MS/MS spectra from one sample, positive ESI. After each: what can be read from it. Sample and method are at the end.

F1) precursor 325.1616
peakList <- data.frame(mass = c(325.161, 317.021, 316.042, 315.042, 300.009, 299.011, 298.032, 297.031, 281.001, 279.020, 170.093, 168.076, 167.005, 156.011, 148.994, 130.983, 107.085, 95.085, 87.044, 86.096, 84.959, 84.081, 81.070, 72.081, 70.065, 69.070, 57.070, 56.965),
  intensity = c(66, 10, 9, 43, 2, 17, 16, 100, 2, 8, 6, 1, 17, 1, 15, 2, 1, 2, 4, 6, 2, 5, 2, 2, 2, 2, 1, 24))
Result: Ion formula probably C15H26NaO6+. This scan alone may not settle the call. Much of the strong signal is not assigned to this ion. Eluted at 274 s.

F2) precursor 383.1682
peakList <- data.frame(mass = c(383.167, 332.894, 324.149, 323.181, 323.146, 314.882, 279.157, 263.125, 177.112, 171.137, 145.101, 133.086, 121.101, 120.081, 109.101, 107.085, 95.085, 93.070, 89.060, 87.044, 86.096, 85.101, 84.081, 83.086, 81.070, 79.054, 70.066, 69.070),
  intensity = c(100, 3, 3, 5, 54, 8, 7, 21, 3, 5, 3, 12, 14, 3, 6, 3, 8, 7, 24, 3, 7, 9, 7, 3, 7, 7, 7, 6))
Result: Mass differences fit C2H4O2 to 323.146. Fragments with one fitting formula: 145.101 C11H13+, 121.101 C9H13+, 120.081 C8H10N+, 109.101 C8H13+, 107.085 C8H11+, 95.085 C7H11+, 93.070 C7H9+, 89.060 C4H9O2+, 87.044 C4H7O2+, 86.096 C5H12N+, 85.101 C6H13+, 84.081 C5H10N+, 83.086 C6H11+, 81.070 C6H9+, 79.054 C6H7+, 70.066 C4H8N+, 69.070 C5H9+. Formula: undetermined. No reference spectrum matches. Eluted at 275 s.

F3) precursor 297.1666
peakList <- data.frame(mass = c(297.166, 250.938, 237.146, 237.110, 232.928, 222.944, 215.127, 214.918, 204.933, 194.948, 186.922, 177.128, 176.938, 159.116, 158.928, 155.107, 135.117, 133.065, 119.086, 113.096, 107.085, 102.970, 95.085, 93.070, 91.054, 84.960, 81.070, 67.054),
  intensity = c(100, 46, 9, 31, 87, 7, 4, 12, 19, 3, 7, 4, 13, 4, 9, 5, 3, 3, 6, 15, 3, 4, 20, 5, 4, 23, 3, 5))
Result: Reads as inorganic or metal-containing ion. Eluted at 276 s.

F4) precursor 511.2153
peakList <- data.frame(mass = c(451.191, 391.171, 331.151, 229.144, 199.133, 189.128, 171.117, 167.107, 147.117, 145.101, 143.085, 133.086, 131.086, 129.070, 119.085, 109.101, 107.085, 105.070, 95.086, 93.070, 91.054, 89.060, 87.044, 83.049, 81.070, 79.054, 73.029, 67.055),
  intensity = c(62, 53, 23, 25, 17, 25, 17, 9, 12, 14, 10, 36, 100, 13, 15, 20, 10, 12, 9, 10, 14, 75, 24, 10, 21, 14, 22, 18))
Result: Mass differences fit C6H12O6 to 331.151. Fragments with one fitting formula: 171.117 C13H15+, 147.117 C11H15+, 145.101 C11H13+, 143.085 C11H11+, 131.086 C10H11+, 129.070 C10H9+, 119.085 C9H11+, 109.101 C8H13+, 107.085 C8H11+, 105.070 C8H9+, 95.086 C7H11+, 93.070 C7H9+, 91.054 C7H7+, 89.060 C4H9O2+, 87.044 C4H7O2+, 83.049 C5H7O+, 81.070 C6H9+, 79.054 C6H7+, 73.029 C3H5O2+, 67.055 C5H7+. Candidate ion formulas, none certain: C23H36NaO11+ (100% of fragment height). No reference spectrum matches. Eluted at 277 s.

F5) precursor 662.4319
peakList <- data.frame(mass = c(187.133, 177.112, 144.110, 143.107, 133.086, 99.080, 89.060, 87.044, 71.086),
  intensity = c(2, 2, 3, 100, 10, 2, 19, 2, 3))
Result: [M+NH4]+ of C30H60O14, probably CCCCCC(=O)OCCOCCOCCOCCOCCOCCOCCOCCOCCOCCOCCOCCO. Class: Fatty Acyls. Eluted at 277 s.
Peak formulas, by exact mass: 89.060: C4H9O2+ | 143.107: C8H15O2+
Chance of each structure for C30H60O14 [M+NH4]+: CCCCCC(=O)OCCOCCOCCOCCOCCOCCOCCOCCOCCOCCOCCOCCO, p=0.74 | other, p=0.26

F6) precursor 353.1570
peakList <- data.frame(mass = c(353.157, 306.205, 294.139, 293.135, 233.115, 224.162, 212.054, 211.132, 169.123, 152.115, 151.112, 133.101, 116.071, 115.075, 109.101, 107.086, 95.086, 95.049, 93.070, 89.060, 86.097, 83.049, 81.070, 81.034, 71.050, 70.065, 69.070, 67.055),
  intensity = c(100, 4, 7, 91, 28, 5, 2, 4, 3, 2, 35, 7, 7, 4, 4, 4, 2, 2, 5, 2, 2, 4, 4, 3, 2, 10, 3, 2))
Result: Mass differences fit C2H4O2 to 293.135. Fragments with one fitting formula: 151.112 C10H15O+, 116.071 C5H10NO2+, 93.070 C7H9+, 70.065 C4H8N+. Formula: undetermined. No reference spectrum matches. Eluted at 278 s.

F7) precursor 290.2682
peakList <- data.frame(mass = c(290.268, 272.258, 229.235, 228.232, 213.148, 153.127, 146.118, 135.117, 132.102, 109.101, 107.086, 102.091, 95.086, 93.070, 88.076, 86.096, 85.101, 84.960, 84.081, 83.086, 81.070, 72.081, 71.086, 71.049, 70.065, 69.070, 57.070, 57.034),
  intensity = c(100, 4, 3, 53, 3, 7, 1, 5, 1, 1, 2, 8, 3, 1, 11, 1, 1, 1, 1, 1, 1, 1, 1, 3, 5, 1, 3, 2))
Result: [M+H]+ of C16H35NO3; probably 2-[decyl-[2-(2-hydroxyethoxy)ethyl]amino]ethanol, CCCCCCCCCCN(CCO)CCOCCO or a near isomer. Eluted at 278 s.
Peak formulas, by exact mass: 57.070: C4H9+ | 70.065: C4H8N+ | 71.049: C4H7O+ | 88.076: C4H10NO+ | 95.086: C7H11+ loss of C9H25NO3 | 102.091: C5H12NO+ loss of C11H24O2 | 135.117: C10H15+ loss of C6H21NO3 | 153.127: C10H17O+ loss of C6H19NO2 | 228.232: C14H30NO+ loss of C2H6O2 | 272.258: C16H34NO2+ loss of H2O | 290.268: precursor
Chance of each structure for C16H35NO3 [M+H]+: 2-[decyl-[2-(2-hydroxyethoxy)ethyl]amino]ethanol, CCCCCCCCCCN(CCO)CCOCCO, p=0.73 | other, p=0.27

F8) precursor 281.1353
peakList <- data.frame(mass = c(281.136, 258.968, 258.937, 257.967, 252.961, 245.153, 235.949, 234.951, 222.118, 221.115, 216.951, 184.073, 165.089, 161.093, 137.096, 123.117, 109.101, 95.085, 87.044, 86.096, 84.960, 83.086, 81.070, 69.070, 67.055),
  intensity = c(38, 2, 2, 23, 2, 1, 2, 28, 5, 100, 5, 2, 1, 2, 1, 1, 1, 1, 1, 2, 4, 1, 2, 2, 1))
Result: Reads as metal adduct ion. Eluted at 278 s.

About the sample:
Species: Homo sapiens
MS platform: Q Exactive
Study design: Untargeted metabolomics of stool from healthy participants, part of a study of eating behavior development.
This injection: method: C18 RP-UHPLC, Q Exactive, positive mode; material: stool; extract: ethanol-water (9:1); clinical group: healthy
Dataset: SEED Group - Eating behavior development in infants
Tags: Metabolomics
MassIVE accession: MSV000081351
